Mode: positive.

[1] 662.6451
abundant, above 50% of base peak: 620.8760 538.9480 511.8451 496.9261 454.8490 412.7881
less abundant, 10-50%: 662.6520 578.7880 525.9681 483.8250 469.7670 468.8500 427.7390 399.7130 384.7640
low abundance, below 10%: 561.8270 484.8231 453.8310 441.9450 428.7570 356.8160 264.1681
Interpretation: Reads as inorganic or metal-containing ion. It comes off at 35.3 min.

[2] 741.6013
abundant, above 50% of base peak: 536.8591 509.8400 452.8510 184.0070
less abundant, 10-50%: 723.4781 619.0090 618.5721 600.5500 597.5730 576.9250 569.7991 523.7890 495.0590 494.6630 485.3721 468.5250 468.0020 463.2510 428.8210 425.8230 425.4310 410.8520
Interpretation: Best ion formula, uncertain: C45H82NaO6+. This ion alone may not settle the call. It comes off at 35.3 min.

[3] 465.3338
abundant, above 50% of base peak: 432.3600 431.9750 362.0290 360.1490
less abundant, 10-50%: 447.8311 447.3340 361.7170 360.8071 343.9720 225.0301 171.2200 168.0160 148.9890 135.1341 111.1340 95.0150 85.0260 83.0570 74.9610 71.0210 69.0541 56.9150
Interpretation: Best ion formula, uncertain: C26H50KO4+. This ion alone may not settle the call. Much of the strong signal is not assigned to this ion. It comes off at 35.3 min.

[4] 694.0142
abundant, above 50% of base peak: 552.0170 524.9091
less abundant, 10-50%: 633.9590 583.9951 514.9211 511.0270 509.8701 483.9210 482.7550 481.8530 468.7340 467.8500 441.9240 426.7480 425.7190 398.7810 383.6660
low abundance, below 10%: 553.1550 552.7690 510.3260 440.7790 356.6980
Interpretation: Reads as inorganic or metal-containing ion. It comes off at 35.3 min.

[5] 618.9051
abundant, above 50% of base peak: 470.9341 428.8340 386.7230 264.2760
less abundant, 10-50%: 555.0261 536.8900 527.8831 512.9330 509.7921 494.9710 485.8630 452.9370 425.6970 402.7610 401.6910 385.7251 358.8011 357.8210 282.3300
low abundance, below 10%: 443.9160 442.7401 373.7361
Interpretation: Reads as inorganic or metal-containing ion. It comes off at 35.3 min.

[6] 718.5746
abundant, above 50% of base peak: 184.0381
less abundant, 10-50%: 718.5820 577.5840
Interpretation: Best ion formula, uncertain: C40H81NO7P+. It comes off at 35.3 min.

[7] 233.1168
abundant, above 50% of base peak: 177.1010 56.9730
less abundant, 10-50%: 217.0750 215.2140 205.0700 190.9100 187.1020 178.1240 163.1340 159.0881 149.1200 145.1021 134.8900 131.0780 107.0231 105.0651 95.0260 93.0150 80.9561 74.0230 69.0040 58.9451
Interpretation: Formula: undetermined. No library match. It comes off at 35.4 min.

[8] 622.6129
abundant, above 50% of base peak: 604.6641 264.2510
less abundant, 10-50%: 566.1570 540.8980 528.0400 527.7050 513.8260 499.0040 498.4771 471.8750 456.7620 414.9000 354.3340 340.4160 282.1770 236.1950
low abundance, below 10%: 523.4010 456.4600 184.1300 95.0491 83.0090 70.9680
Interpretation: Best ion formula, uncertain: C40H80NO3+. Much of the strong signal is not assigned to this ion. It comes off at 35.4 min.

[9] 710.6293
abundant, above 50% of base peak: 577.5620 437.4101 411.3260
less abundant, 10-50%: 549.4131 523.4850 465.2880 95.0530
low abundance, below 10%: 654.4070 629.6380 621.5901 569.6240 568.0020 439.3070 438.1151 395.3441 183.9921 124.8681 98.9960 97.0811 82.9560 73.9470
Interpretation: Best ion formula, uncertain: C43H84NO6+. A better scan would help confirm this. It comes off at 35.4 min.

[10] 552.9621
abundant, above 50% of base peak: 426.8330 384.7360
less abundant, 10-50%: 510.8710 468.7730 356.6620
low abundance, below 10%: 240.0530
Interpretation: Reads as inorganic or metal-containing ion. It comes off at 35.4 min.

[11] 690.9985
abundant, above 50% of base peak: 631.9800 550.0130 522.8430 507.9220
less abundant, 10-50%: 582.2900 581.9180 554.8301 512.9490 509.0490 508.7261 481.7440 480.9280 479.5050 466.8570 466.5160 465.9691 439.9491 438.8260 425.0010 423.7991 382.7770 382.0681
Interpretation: Reads as inorganic or metal-containing ion. It comes off at 35.4 min.

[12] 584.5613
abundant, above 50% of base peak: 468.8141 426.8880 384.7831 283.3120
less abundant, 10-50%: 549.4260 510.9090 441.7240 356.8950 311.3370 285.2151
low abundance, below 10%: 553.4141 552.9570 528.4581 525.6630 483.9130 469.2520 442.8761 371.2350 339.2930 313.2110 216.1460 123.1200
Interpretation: Best ion formula, uncertain: C36H74NO4+. Much of the strong signal is not assigned to this ion. It comes off at 35.4 min.

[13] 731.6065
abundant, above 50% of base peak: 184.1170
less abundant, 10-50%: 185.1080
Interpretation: Best ion formula, uncertain: C41H84N2O6P+. A better scan would help confirm this. Much of the strong signal is not assigned to this ion. It comes off at 35.4 min.

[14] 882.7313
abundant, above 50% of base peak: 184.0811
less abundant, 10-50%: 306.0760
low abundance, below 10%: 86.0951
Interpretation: Best ion formula, uncertain: C52H101NO7P+. It comes off at 35.4 min.

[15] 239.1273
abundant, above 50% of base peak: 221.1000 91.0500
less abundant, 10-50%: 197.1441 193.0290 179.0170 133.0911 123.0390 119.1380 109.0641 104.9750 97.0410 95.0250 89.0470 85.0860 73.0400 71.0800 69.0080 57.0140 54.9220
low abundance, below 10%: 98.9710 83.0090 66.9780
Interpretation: Formula: undetermined. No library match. It comes off at 35.4 min.

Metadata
Organism: Homo sapiens
Instrument: Orbitrap Eclipse
Method: MS/MS in quadrupole linear ion trap
Material: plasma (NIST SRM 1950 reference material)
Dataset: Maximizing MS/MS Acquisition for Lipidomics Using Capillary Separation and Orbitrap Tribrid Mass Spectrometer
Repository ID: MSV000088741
